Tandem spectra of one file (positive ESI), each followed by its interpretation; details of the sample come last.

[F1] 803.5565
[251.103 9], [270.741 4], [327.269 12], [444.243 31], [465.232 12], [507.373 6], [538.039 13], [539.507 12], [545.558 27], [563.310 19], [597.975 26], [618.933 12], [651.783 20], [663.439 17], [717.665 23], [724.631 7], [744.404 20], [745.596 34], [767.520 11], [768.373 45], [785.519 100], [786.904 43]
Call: Best ion formula, uncertain: C42H80N2O10P+. Another ion of the same compound would help confirm this. tR 43.2 min.

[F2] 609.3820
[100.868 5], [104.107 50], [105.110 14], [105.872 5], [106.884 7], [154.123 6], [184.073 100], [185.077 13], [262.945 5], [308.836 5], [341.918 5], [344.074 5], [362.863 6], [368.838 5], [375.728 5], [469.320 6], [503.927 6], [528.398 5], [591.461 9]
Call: Small ions: 154.123 C9H16NO+, 104.107 C5H14NO+. tR 43.3 min.

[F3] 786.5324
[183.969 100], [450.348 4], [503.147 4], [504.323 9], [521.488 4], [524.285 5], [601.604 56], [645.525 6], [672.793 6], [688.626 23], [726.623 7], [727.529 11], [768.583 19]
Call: Best ion formula, uncertain: C42H77NO10P+. A better scan would help confirm this. Some main peaks are unassigned, so the spectrum may be mixed. tR 44.2 min.

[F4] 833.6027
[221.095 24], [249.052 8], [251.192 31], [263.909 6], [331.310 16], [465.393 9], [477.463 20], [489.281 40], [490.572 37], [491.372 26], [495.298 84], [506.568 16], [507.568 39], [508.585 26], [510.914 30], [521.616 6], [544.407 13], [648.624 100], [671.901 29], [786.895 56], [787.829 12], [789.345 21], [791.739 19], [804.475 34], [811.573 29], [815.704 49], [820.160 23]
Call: Best ion formula, uncertain: C44H86N2O10P+. Another ion of the same compound would help confirm this. tR 44.9 min.

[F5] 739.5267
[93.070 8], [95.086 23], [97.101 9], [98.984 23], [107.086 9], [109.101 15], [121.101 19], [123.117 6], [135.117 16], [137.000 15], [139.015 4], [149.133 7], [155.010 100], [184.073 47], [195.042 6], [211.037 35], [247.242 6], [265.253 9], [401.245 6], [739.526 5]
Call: Tentative formulas, best first: C42H76O8P+ 0.61. Top candidate: [M+H]+ of C42H75O8P. Under C42H76O8P+: fragment formulas: 401.245 C21H38O5P+, 265.253 C18H33O+, 247.242 C18H31+, 211.037 C6H12O6P+, 195.042 C6H12O5P+, 155.010 C3H8O5P+, 149.133 C11H17+, 139.015 C3H8O4P+, 137.000 C3H6O4P+, 135.117 C10H15+, 123.117 C9H15+, 121.101 C9H13+, 109.101 C8H13+, 107.086 C8H11+, 98.984 H4O4P+, 97.101 C7H13+, 95.086 C7H11+, 93.070 C7H9+. tR 45.1 min.

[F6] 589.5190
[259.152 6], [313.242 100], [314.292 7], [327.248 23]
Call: Ion formula C38H69O4+; adduct and structure open. A better scan would help confirm this. Some main peaks are unassigned, so the spectrum may be mixed. tR 45.2 min.

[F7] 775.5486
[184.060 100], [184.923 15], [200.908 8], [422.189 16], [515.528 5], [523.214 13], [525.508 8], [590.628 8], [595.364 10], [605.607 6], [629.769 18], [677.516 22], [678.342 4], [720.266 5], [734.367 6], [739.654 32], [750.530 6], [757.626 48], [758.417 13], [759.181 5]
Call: Best ion formula, uncertain: C42H80O10P+. Another ion of the same compound would help confirm this. tR 45.7 min.

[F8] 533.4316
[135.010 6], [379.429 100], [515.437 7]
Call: Tentative formulas, best first: C32H57N2O4+ 0.33. tR 47.4 min.

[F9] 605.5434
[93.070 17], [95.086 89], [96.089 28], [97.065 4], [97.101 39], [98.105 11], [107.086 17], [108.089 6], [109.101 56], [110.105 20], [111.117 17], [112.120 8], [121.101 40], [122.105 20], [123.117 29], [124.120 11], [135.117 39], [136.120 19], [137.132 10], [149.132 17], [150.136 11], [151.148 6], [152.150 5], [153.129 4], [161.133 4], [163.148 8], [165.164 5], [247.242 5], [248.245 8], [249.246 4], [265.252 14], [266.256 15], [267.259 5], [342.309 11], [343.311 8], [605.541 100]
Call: Small ions: 165.164 C12H21+, 163.148 C12H19+, 151.148 C11H19+, 149.132 C11H17+, 137.132 C10H17+, 135.117 C10H15+, 123.117 C9H15+, 121.101 C9H13+, 111.117 C8H15+, 109.101 C8H13+, 107.086 C8H11+, 97.101 C7H13+, 95.086 C7H11+, 93.070 C7H9+. tR 48.0 min.

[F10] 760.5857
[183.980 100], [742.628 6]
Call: Probably PC 34:1, C42H82NO8P, as [M+H]+. (p = 0.71). tR 49.7 min.

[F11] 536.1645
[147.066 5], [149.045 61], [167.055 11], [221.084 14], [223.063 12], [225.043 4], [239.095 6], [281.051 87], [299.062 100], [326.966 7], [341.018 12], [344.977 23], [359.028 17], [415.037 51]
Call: Small ions: 149.045 C5H9O5+, 147.066 C6H11O4+. tR 53.7 min.

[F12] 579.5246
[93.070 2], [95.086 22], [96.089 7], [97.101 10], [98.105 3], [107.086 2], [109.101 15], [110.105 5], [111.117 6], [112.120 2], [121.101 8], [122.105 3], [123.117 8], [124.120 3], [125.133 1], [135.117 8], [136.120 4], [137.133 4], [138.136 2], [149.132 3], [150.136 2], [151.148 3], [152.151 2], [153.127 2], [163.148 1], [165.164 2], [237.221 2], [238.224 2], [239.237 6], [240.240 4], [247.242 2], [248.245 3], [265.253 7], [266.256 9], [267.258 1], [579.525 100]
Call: Tentative formulas, best first: C39H67N2O+ 0.08. Small ions: 165.164 C12H21+, 163.148 C12H19+, 153.127 C10H17O+, 151.148 C11H19+, 149.132 C11H17+, 137.133 C10H17+, 135.117 C10H15+, 125.133 C9H17+, 123.117 C9H15+, 121.101 C9H13+, 111.117 C8H15+, 109.101 C8H13+, 107.086 C8H11+, 97.101 C7H13+, 95.086 C7H11+, 93.070 C7H9+. tR 54.8 min.

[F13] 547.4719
[93.070 6] C7H9+, [95.086 27] C7H11+, [97.101 15] C7H13+, [107.086 7] C8H11+, [109.101 20] C8H13+, [111.117 9] C8H15+, [121.101 25] C9H13+, [123.117 13] C9H15+, [135.117 24] C10H15+, [137.133 8] C10H17+, [149.133 11] C11H17+, [163.148 5] C12H19+, [191.179 4] C14H23+, [193.013 4], [209.190 5] C14H25O+, [219.210 8] C16H27+, [237.221 18] C16H29O+, [262.253 6], [263.255 5], [264.268 9], [265.268 7], [305.138 84], [547.472 100] precursor
Call: Ion formula C35H63O4+; adduct and structure open. (p = 0.97). tR 54.9 min.

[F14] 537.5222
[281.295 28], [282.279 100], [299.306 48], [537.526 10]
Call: No confident match or formula. tR 55.9 min.

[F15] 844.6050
[146.982 9], [184.073 100] C5H15NO4P+, [659.595 15] C43H79O4+ (C3H8NO6P lost), [661.550 7], [785.548 8]
Call: Best ion formula, uncertain: C46H87NO10P+. (p = 0.66). tR 56.8 min.

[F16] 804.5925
[184.067 33], [185.178 5], [186.185 6] C11H24NO+, [385.391 33], [420.337 100], [619.677 5], [624.744 9], [663.629 14], [745.735 8], [761.677 12], [786.861 33]
Call: Ion formula C47H83NO7P+; adduct and structure open. Likely class: Glycerophospholipids. A better scan would help confirm this. (p = 0.96). tR 59.2 min.

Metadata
Sample origin: Homo sapiens
Acquired on: LTQ Orbitrap Velos
Material: cultured lung cells, lipid extract
Strain: Calu-3
Extract: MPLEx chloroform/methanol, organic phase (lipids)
Treatment: mock infection
Time: 36 h
Method: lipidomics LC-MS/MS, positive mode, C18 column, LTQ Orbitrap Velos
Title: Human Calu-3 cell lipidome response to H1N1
Tags: omics, lipidomics, H7N9
Accession: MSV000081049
